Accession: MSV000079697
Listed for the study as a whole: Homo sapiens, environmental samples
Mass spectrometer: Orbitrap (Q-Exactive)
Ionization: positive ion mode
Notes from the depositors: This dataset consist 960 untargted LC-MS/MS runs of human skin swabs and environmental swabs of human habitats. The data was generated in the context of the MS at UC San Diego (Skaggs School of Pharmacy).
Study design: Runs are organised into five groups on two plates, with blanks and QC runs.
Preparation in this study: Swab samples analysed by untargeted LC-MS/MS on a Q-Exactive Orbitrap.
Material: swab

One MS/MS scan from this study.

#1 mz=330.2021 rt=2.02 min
  80.9936 : 43
  123.0815 : 47 <C8H11O+>
  124.0870 : 608 <C6H10N3+>
  149.0597 : 999 <C9H9O2+ (C6H19N3O3 lost)>
  165.1132 : 579 <C7H17O4+ (C8H11N3O lost)>
  166.0989 : 116
  207.1244 : 751
  208.1294 : 78
  292.8759 : 51
  308.9025 : 64
Annotation: Tentative composition C15H28N3O5+. A better scan would help confirm this.
